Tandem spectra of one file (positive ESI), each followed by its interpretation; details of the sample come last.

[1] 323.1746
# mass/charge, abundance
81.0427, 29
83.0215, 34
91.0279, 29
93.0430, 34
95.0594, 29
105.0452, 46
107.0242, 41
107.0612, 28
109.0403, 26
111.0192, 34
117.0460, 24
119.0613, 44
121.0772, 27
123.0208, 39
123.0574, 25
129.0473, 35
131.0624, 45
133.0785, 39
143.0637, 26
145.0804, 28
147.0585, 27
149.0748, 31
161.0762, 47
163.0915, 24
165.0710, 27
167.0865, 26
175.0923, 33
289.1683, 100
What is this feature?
Fragments with one fitting formula: 105.0452 C6H5N2+. No confident formula. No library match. Elutes at 4.0 min.

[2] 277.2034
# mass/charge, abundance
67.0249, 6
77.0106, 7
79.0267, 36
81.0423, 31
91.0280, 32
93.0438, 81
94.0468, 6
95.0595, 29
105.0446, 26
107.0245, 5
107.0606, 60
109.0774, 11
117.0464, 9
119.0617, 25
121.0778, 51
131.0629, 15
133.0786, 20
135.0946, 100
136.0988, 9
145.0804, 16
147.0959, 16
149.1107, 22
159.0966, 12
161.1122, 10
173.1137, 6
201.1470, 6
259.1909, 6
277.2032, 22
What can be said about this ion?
Fragments with one fitting formula: 107.0606 C6H7N2+, 105.0446 C6H5N2+, 95.0595 C5H7N2+. No confident formula. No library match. Elutes at 4.1 min.

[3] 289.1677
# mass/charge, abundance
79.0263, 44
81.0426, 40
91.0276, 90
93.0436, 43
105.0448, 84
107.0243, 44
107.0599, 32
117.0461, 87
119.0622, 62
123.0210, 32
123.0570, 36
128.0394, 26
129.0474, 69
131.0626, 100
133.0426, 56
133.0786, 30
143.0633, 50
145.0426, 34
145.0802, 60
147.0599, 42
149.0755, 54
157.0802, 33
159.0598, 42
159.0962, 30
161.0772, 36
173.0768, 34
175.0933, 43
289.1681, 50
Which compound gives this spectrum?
Fragments with one fitting formula: 107.0599 C6H7N2+, 105.0448 C6H5N2+. No confident formula. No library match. Elutes at 4.1 min.

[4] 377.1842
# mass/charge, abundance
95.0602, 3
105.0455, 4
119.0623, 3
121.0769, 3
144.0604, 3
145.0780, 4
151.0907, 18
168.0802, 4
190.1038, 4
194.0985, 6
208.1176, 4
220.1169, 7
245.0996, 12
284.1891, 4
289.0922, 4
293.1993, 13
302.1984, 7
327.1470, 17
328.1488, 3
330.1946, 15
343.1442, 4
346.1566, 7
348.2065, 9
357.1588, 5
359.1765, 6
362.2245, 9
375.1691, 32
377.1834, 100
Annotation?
Best ion formula, uncertain: C21H26N2NaO3+. This ion alone may not settle the call. Elutes at 4.1 min.

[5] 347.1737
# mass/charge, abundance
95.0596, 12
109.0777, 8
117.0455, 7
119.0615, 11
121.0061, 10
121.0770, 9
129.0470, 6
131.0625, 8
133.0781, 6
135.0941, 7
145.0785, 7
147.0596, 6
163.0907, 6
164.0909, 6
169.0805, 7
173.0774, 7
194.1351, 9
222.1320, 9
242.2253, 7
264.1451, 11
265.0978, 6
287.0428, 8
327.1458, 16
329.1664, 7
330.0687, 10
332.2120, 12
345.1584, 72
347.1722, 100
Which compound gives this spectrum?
Fragments with one fitting formula: 95.0596 C5H7N2+. Candidate ion formulas, none certain: C15H28N2O5P+, score 0.11. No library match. Elutes at 4.1 min.

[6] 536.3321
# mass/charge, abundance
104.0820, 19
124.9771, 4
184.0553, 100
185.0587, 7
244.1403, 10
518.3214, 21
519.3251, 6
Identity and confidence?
Precursor loses H2O to 518.3214. Fragments with one fitting formula: 104.0820 C3H10N3O+. No confident formula. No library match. Elutes at 4.2 min.

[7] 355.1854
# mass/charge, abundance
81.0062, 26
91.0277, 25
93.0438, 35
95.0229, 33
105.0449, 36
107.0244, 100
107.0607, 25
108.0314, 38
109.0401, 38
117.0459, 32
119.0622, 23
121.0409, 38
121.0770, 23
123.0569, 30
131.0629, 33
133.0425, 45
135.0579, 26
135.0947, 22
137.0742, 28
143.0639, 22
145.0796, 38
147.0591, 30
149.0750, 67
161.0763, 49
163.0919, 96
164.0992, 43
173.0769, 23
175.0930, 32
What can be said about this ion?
Fragments with one fitting formula: 107.0607 C6H7N2+, 105.0449 C6H5N2+. No confident formula. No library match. Elutes at 4.2 min.

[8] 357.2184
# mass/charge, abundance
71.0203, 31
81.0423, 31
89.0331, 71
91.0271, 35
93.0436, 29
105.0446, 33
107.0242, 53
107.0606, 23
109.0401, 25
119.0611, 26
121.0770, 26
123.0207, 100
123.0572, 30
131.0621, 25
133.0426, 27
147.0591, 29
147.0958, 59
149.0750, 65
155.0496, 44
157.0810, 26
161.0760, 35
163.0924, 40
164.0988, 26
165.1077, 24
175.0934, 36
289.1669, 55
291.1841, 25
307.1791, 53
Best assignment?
Fragments with one fitting formula: 107.0606 C6H7N2+, 105.0446 C6H5N2+. No confident formula. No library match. Elutes at 4.2 min.

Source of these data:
Sample origin: Cantharellus cascadensis
Mass spectrometer: impact HD
Study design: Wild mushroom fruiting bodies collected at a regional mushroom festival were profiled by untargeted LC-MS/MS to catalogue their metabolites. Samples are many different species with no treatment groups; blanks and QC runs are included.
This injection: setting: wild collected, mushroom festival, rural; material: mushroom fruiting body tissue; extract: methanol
Title: Mount Pisgah Mushrooms 2019 Samples
